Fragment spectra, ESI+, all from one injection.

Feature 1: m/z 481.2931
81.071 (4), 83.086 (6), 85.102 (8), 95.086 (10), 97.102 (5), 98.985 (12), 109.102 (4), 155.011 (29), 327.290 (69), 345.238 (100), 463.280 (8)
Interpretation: Tentative composition C23H46O8P+. Estimated probability 0.60. Eluted at 596 s.
Fragment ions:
327.290 = C20H39O3+
155.011 = C3H8O5P+
98.985 = H4O4P+
97.102 = C7H13+
95.086 = C7H11+
85.102 = C6H13+
83.086 = C6H11+
81.071 = C6H9+

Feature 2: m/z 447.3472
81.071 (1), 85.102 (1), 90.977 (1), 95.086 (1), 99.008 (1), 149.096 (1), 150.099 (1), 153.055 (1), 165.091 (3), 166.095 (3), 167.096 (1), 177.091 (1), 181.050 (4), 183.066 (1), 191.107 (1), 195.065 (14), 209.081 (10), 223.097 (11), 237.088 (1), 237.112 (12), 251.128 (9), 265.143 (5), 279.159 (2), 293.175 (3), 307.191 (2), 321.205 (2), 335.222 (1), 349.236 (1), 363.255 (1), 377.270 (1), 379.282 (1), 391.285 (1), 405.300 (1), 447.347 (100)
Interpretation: Tentative composition C28H47O4+. Estimated probability 0.75. Eluted at 629 s.
Fragment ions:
447.347 = precursor
405.300 = C25H41O4+ (loss of C3H6)
391.285 = C24H39O4+ (loss of C4H8)
377.270 = C23H37O4+ (loss of C5H10)
363.255 = C22H35O4+ (loss of C6H12)
335.222 = C20H31O4+
307.191 = C18H27O4+
293.175 = C17H25O4+
279.159 = C16H23O4+
265.143 = C15H21O4+
251.128 = C14H19O4+
237.112 = C13H17O4+
223.097 = C12H15O4+
209.081 = C11H13O4+
195.065 = C10H11O4+
191.107 = C12H15O2+
183.066 = C9H11O4+
181.050 = C9H9O4+
177.091 = C11H13O2+
165.091 = C10H13O2+
153.055 = C8H9O3+
149.096 = C10H13O+
99.008 = C4H3O3+
95.086 = C7H11+
85.102 = C6H13+
81.071 = C6H9+

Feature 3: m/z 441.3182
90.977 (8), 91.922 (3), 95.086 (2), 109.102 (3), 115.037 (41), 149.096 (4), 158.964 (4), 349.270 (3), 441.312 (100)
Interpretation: By mass alone: 149.096 C10H13O+, 109.102 C8H13+, 95.086 C7H11+. Eluted at 584 s.

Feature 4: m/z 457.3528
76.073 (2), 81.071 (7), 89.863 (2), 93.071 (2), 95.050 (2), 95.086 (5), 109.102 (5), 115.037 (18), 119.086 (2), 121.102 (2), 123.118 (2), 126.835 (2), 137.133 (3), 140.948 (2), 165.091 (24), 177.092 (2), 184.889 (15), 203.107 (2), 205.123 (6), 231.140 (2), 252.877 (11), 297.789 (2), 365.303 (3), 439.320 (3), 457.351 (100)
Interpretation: By mass alone: 137.133 C10H17+, 123.118 C9H15+, 121.102 C9H13+, 119.086 C9H11+, 109.102 C8H13+, 95.086 C7H11+, 95.050 C6H7O+, 93.071 C7H9+, 81.071 C6H9+. Eluted at 624 s.

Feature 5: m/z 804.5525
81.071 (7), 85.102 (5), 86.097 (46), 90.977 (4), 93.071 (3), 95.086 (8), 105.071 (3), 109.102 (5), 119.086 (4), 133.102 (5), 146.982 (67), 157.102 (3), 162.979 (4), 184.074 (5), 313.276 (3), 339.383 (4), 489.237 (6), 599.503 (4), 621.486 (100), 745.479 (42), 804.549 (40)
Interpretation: Tentatively the lipid PC 36:4 (C44H80NO8P, [M+Na]+). Estimated probability 0.58. Eluted at 628 s.
Fragment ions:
804.549 = precursor
745.479 = C41H71NaO8P+ (loss of C3H9N)
489.237 = C25H39NaO6P+
146.982 = C2H5NaO4P+
133.102 = C10H13+
119.086 = C9H11+
109.102 = C8H13+
95.086 = C7H11+
86.097 = C5H12N+
85.102 = C6H13+
81.071 = C6H9+

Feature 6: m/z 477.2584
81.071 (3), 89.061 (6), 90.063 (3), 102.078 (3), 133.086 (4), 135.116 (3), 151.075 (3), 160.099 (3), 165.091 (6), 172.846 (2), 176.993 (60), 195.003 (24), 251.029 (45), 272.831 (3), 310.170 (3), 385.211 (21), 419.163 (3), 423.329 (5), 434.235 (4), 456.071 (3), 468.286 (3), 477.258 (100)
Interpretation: Tentatively the lipid LPG O-15:1 (C21H43O8P, [M+Na]+). Estimated probability 0.58. Eluted at 567 s.
Fragment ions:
477.258 = precursor
251.029 = C6H13NaO7P+
195.003 = C3H9NaO6P+
176.993 = C3H7NaO5P+
165.091 = C10H13O2+
151.075 = C9H11O2+
135.116 = C10H15+
133.086 = C6H13O3+
89.061 = C4H9O2+
81.071 = C6H9+

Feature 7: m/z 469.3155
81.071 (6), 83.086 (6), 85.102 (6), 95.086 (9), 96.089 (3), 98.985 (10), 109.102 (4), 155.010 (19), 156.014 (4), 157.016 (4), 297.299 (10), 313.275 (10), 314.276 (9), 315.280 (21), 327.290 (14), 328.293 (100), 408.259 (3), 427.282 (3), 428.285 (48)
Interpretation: By mass alone: 95.086 C7H11+, 85.102 C6H13+, 83.086 C6H11+, 81.071 C6H9+. Eluted at 576 s.

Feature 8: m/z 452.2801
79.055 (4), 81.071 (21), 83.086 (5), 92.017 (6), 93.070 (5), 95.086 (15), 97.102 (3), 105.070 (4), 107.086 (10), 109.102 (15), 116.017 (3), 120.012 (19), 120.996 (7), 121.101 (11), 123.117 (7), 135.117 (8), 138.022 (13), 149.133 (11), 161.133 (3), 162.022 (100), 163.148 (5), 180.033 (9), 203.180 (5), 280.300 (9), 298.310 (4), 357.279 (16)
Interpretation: By mass alone: 149.133 C11H17+, 135.117 C10H15+, 123.117 C9H15+, 121.101 C9H13+, 109.102 C8H13+, 107.086 C8H11+, 95.086 C7H11+, 93.070 C7H9+, 81.071 C6H9+. Eluted at 585 s.

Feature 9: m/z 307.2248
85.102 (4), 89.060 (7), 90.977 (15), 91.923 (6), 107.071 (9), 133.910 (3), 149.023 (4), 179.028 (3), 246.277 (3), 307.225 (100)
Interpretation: By mass alone: 107.071 C4H11O3+, 89.060 C4H9O2+, 85.102 C6H13+. Eluted at 615 s.

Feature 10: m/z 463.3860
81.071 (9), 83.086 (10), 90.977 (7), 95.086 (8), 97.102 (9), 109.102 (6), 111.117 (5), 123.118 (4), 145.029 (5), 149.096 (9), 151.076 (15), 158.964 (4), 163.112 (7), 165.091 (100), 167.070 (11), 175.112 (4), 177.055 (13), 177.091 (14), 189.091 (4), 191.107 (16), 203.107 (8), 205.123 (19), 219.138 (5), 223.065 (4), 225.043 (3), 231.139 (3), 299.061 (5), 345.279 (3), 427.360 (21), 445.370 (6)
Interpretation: By mass alone: 111.117 C8H15+, 109.102 C8H13+, 97.102 C7H13+, 95.086 C7H11+, 83.086 C6H11+, 81.071 C6H9+. Eluted at 636 s.

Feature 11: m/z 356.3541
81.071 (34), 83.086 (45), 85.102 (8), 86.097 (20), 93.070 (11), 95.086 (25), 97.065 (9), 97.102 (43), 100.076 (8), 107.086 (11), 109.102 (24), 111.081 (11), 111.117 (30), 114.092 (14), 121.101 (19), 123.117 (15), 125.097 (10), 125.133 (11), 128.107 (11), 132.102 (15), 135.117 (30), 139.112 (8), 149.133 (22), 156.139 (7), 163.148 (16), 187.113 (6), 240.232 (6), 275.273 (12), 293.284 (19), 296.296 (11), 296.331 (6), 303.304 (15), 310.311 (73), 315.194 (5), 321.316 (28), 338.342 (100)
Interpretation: Tentative composition C22H46NO2+. Another ion of the same compound would help confirm this. Estimated probability 0.59. Eluted at 624 s.
Fragment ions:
338.342 = C22H44NO+ (loss of H2O)
321.316 = C22H41O+ (loss of H2O + NH3)
310.311 = C20H40NO+ (loss of C2H6O)
296.331 = C20H42N+ (loss of C2H4O2)
296.296 = C19H38NO+ (loss of C3H8O)
293.284 = C20H37O+ (loss of C2H9NO)
275.273 = C20H35+ (loss of C2H11NO2)
240.232 = C15H30NO+
163.148 = C12H19+
156.139 = C9H18NO+
149.133 = C11H17+
139.112 = C9H15O+
135.117 = C10H15+
132.102 = C6H14NO2+
128.107 = C7H14NO+
125.133 = C9H17+
125.097 = C8H13O+
123.117 = C9H15+
121.101 = C9H13+
114.092 = C6H12NO+
111.117 = C8H15+
111.081 = C7H11O+
109.102 = C8H13+
107.086 = C8H11+
100.076 = C5H10NO+
97.102 = C7H13+
97.065 = C6H9O+
95.086 = C7H11+
93.070 = C7H9+
86.097 = C5H12N+
85.102 = C6H13+
83.086 = C6H11+
81.071 = C6H9+

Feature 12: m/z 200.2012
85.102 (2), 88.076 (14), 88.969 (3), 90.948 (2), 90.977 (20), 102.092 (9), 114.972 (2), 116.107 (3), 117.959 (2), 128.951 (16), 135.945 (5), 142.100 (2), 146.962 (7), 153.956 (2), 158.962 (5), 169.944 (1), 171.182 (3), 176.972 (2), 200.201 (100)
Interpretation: Tentative composition C12H26NO+. Eluted at 554 s.

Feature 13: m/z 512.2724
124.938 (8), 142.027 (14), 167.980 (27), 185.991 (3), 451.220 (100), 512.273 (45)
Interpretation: Candidate ion formulas, none certain: C23H48NO5P2S+ (score 0.08, explains 85%). Eluted at 571 s.

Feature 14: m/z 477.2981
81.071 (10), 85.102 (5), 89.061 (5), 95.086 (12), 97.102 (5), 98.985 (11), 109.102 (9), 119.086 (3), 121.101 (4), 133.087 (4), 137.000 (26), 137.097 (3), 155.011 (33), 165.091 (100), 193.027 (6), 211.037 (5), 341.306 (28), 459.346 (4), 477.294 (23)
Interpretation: Probably LPG 18:0, C24H49O9P, as [M+H-2H2O]+. Estimated probability 0.78. Eluted at 623 s.
Fragment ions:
477.294 = precursor
341.306 = C21H41O3+
211.037 = C6H12O6P+
193.027 = C6H10O5P+
165.091 = C10H13O2+
155.011 = C3H8O5P+
137.000 = C3H6O4P+
109.102 = C8H13+
98.985 = H4O4P+
97.102 = C7H13+
95.086 = C7H11+
85.102 = C6H13+
81.071 = C6H9+

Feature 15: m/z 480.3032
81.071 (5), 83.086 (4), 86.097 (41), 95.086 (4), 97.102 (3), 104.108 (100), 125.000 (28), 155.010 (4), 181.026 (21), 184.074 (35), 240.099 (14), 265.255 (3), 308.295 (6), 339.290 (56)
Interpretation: By mass alone: 104.108 C5H14NO+, 86.097 C5H12N+. Eluted at 571 s.

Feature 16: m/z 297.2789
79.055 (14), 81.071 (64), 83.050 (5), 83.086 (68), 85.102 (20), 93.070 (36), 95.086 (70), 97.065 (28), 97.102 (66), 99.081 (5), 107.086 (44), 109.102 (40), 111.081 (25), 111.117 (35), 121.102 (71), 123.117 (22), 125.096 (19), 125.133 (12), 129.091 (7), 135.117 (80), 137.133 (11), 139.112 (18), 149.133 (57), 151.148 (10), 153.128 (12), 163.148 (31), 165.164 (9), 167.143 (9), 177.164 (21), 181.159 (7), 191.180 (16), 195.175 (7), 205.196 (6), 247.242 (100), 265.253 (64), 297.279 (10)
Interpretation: C19H37O2+; most likely C19H36O2 as [M+H]+. No structure assigned. Estimated probability 0.84. Eluted at 630 s.
Fragment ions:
297.279 = precursor
265.253 = C18H33O+ (loss of CH4O)
247.242 = C18H31+ (loss of CH6O2)
195.175 = C13H23O+
181.159 = C12H21O+
167.143 = C11H19O+
165.164 = C12H21+
163.148 = C12H19+
153.128 = C10H17O+
151.148 = C11H19+
149.133 = C11H17+
139.112 = C9H15O+
137.133 = C10H17+
135.117 = C10H15+
129.091 = C7H13O2+
125.133 = C9H17+
125.096 = C8H13O+
123.117 = C9H15+
121.102 = C9H13+
111.117 = C8H15+
111.081 = C7H11O+
109.102 = C8H13+
107.086 = C8H11+
99.081 = C6H11O+
97.102 = C7H13+
97.065 = C6H9O+
95.086 = C7H11+
93.070 = C7H9+
85.102 = C6H13+
83.086 = C6H11+
83.050 = C5H7O+
81.071 = C6H9+
79.055 = C6H7+

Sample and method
Source: Mus musculus
Mass spectrometer: Q Exactive
Sample: health: healthy; treatment: normal chow diet (control); method: C18 reverse phase, positive ESI, Q Exactive; extract: methanol-water (4:1); time: day 75; material: feces
Project: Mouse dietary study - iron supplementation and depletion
Keywords: Dietary study, iron, metals
Accession: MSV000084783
